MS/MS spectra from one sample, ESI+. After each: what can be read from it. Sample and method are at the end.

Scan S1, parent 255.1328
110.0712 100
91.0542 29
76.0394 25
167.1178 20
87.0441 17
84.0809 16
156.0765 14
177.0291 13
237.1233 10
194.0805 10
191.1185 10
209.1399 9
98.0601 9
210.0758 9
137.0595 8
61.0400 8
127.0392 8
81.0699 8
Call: C12H19N2O4+; most likely C12H18N2O4 as [M+H]+. No structure assigned. This scan alone may not settle the call. (p = 0.71). It comes off at 1.8 min.
Annotated peaks: 237.1233 C12H17N2O3+ (H2O lost); 210.0758 C10H12NO4+ (C2H7N lost); 194.0805 C10H12NO3+ (C2H7NO lost); 191.1185 C11H15N2O+ (CH2O2 + H2O lost); 167.1178 C9H15N2O+ (C3H4O3 lost); 137.0595 C8H9O2+ (C4H10N2O2 lost); 127.0392 C6H7O3+ (C6H12N2O lost); 98.0601 C5H8NO+ (C7H11NO3 lost); 91.0542 C7H7+ (C5H12N2O4 lost); 87.0441 C4H7O2+ (C8H12N2O2 lost); 84.0809 C5H10N+ (C7H9NO4 lost); 81.0699 C6H9+ (C6H10N2O4 lost); 76.0394 C2H6NO2+ (C10H13NO2 lost)

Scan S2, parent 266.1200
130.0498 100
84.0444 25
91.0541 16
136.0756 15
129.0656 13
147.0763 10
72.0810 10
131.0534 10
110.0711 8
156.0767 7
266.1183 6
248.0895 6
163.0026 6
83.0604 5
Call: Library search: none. No formula scored well. Low-mass fragments fit 136.0756 C8H10NO+, 91.0541 C7H7+, 84.0444 C4H6NO+, 72.0810 C4H10N+. It comes off at 1.9 min.

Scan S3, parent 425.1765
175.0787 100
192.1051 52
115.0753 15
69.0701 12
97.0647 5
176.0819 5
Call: Best ion formula, uncertain: C19H30NaO9+. This ion alone may not settle the call. Some main peaks are unassigned, so the spectrum may be mixed. It comes off at 1.8 min.

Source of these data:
Source: Homo sapiens
Mass spectrometer: Q Exactive
Study design: Urine metabolomics of children and adolescents comparing healthy participants with those with type 1 diabetes. Untargeted LC-MS/MS profiling of urine samples, with solvent blanks, washes and standard mixes as controls.
Preparation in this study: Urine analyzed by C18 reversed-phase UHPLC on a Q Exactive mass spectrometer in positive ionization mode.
Run details: clinical group: type 1 diabetes; method: C18 RP-UHPLC positive mode, Q Exactive; material: urine
Project: SEED Grants - - Urine
